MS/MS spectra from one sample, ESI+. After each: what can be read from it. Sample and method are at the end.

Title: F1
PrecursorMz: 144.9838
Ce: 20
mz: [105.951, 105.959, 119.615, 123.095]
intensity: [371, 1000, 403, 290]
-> Likely inorganic or metal-containing ion. Confidence 0.80. tR 0.0 min.

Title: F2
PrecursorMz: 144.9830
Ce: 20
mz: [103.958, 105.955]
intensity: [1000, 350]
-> Likely inorganic or metal-containing ion. A better scan would help confirm this. Confidence 0.78. tR 0.0 min.

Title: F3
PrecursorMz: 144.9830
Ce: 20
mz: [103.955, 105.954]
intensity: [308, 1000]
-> Likely inorganic or metal-containing ion. A better scan would help confirm this. Confidence 0.78. tR 0.0 min.

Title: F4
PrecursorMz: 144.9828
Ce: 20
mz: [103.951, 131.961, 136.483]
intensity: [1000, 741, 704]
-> Likely inorganic or metal-containing ion. A better scan would help confirm this. Confidence 0.78. tR 0.1 min.

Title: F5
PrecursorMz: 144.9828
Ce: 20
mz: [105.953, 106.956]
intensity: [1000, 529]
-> Likely inorganic or metal-containing ion. Confidence 0.80. tR 0.1 min.

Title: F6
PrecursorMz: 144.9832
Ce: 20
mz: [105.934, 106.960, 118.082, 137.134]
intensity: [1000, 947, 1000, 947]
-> Likely inorganic or metal-containing ion. A better scan would help confirm this. Confidence 0.78. tR 0.1 min.

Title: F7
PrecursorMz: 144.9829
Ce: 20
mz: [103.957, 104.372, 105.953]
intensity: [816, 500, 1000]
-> Likely inorganic or metal-containing ion. A better scan would help confirm this. Confidence 0.78. tR 0.1 min.

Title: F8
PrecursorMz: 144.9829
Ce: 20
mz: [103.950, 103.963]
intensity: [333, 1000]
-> Likely inorganic or metal-containing ion. A better scan would help confirm this. Confidence 0.78. tR 0.1 min.

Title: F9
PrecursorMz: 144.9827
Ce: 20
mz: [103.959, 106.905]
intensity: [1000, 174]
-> Likely inorganic or metal-containing ion. A better scan would help confirm this. Confidence 0.78. tR 0.1 min.

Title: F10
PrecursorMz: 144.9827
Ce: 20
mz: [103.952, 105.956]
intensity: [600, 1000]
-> Likely inorganic or metal-containing ion. A better scan would help confirm this. Confidence 0.78. tR 0.1 min.

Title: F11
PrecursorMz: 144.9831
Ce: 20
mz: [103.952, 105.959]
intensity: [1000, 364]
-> Likely inorganic or metal-containing ion. A better scan would help confirm this. Confidence 0.77. tR 0.2 min.

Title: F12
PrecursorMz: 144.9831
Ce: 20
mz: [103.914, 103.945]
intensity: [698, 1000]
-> Likely inorganic or metal-containing ion. A better scan would help confirm this. Confidence 0.78. tR 0.2 min.

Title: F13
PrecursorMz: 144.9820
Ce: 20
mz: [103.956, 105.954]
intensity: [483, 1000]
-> Likely inorganic or metal-containing ion. A better scan would help confirm this. Confidence 0.78. tR 0.2 min.

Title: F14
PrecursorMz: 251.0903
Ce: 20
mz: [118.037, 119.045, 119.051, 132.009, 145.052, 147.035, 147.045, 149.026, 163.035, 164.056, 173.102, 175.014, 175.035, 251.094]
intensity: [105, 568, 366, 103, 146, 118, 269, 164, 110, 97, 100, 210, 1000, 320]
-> Tentative composition C13H15O5+. Much of the strong signal is not assigned to this ion. tR 0.2 min.

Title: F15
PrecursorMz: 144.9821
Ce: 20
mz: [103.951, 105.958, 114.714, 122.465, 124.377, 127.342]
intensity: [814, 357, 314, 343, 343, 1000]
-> Likely inorganic or metal-containing ion. A better scan would help confirm this. Confidence 0.77. tR 0.4 min.

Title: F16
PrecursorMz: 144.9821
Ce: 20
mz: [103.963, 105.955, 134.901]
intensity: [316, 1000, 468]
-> Tentative composition C5H2N2NaS+. Much of the strong signal is not assigned to this ion. tR 0.4 min.

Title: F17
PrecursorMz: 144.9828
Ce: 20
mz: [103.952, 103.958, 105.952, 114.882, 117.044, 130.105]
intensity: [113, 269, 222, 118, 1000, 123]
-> Likely inorganic or metal-containing ion. A better scan would help confirm this. Confidence 0.78. tR 0.5 min.

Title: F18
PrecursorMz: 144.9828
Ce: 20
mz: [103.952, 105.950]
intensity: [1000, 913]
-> Likely inorganic or metal-containing ion. A better scan would help confirm this. Confidence 0.78. tR 0.5 min.

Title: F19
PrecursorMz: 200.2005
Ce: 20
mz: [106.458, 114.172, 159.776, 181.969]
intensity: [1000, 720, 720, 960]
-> Tentative composition C12H26NO+. A better scan would help confirm this. Much of the strong signal is not assigned to this ion. tR 1.2 min.

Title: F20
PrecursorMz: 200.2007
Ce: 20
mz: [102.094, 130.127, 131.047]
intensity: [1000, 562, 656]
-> Tentative composition C12H26NO+. A better scan would help confirm this. Much of the strong signal is not assigned to this ion. tR 1.3 min.

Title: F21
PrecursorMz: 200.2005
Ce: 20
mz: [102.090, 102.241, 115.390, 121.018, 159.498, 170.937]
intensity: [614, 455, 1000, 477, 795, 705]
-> Tentative composition C12H26NO+. A better scan would help confirm this. Much of the strong signal is not assigned to this ion. tR 1.3 min.

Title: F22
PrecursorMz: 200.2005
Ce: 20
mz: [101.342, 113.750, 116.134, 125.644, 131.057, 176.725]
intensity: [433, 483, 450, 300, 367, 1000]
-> Tentative composition C12H26NO+. A better scan would help confirm this. Much of the strong signal is not assigned to this ion. tR 1.3 min.

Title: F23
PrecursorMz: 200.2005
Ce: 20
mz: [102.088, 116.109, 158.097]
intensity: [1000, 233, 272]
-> Tentative composition C12H26NO+. A better scan would help confirm this. Much of the strong signal is not assigned to this ion. tR 1.3 min.

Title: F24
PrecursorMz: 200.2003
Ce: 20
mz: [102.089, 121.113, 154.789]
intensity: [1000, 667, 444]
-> Tentative composition C12H26NO+. A better scan would help confirm this. Much of the strong signal is not assigned to this ion. tR 1.3 min.

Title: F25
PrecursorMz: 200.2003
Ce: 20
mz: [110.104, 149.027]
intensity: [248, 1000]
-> Tentative composition C12H26NO+. A better scan would help confirm this. Much of the strong signal is not assigned to this ion. tR 1.3 min.

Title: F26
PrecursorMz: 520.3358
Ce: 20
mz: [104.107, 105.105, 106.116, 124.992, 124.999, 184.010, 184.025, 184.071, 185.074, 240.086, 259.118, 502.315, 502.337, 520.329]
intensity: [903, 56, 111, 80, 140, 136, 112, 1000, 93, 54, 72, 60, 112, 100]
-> Composition C26H51NO7P+; not identified further. A better scan would help confirm this. tR 1.7 min.

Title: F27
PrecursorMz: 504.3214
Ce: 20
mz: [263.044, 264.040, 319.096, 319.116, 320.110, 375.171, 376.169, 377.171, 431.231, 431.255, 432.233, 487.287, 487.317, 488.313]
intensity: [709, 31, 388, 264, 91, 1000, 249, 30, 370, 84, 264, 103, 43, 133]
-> Tentative composition C29H47NO4P+. A better scan would help confirm this. tR 1.8 min.

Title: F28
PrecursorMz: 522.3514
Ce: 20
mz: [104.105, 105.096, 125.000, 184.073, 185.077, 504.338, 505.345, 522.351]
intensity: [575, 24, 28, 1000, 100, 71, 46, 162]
ann: [null, null, null, "C5H15NO4P+", null, null, null, "precursor"]
-> Composition C26H53NO7P+; not identified further. Likely class: Glycerophospholipids. A better scan would help confirm this. Confidence 0.98. tR 2.0 min.

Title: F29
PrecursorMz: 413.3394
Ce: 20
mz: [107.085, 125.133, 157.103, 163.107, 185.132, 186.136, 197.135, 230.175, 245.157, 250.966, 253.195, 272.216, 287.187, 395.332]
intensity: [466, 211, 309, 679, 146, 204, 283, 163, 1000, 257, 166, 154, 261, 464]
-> Precursor loses H2O to 395.332. By mass alone: 125.133 C9H17+, 107.085 C8H11+. tR 3.0 min.

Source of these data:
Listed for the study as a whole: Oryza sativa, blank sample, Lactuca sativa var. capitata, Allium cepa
Mass spectrometer: Waters Xevo G2 Q-Tof
Sample: organism: Brassica napus; tissue: seed
Study: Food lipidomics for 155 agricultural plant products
